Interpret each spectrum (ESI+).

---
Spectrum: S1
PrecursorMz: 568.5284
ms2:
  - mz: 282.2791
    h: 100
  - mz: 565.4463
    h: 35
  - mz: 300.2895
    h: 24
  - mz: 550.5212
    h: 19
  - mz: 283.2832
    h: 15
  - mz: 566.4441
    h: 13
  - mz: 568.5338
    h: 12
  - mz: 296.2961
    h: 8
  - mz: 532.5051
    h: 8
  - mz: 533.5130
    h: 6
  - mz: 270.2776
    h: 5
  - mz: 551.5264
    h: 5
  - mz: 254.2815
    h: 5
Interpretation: Likely formula C35H69NO4 ([M+H]+, ion C35H70NO4+). (p = 0.87). RT = 8.8 min.
Fragment ions: 270.2776 C17H36NO+; 282.2791 C18H36NO+; 296.2961 C19H38NO+; 300.2895 C18H38NO2+; 532.5051 C35H66NO2+ loss of 2 H2O; 550.5212 C35H68NO3+ loss of H2O; 568.5338 precursor

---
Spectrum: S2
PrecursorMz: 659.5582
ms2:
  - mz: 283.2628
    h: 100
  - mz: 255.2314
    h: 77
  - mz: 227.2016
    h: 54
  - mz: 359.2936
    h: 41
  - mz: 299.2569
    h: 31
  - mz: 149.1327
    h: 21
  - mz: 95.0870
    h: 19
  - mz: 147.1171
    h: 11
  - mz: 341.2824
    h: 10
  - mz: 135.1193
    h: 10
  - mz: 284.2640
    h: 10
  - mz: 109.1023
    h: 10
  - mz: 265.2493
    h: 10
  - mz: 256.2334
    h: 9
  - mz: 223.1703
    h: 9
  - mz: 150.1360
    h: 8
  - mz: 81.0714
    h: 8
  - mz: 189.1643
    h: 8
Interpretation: Likely formula C42H74O5 ([M+H]+, ion C42H75O5+). This scan alone may not settle the call. (p = 0.79). RT = 8.8 min.
Fragment ions: 147.1171 C11H15+; 149.1327 C11H17+; 189.1643 C14H21+; 223.1703 C14H23O2+; 227.2016 C14H27O2+; 255.2314 C16H31O2+; 283.2628 C18H35O2+; 299.2569 C18H35O3+; 341.2824 C24H37O+; 359.2936 C24H39O2+

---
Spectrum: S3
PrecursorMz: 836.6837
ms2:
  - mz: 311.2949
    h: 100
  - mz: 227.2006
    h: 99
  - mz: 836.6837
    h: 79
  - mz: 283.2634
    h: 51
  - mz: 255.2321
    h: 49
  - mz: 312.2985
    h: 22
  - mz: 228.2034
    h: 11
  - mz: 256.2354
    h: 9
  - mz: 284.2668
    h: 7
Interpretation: [M+NH4]+ of C46H90O11; a weak lead is CCCCCCCCCCCCCCCCCC(=O)OCCOCCOCCOCCOCCOCCOCCOCCOC(=O)CCCCCCCCCCC or something close to it. (p = 0.52). RT = 8.9 min.
Fragment ions: 227.2006 C14H27O2+; 255.2321 C16H31O2+; 283.2634 C18H35O2+; 311.2949 C20H39O2+; 836.6837 precursor
Structure candidates for C46H90O11 [M+NH4]+, most likely first: CCCCCCCCCCCCCCCCCC(=O)OCCOCCOCCOCCOCCOCCOCCOCCOC(=O)CCCCCCCCCCC (52%); other (48%)

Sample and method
Sample origin: Homo sapiens
Acquired on: maXis
Method: RP C18 LC-MS/MS positive, maXis qTOF
Material: feces (swab extract)
Extract: 90% ethanol
Title: AMG 500 antibiotics 09222016
Keywords: Fecal, American Gut, antibiotic
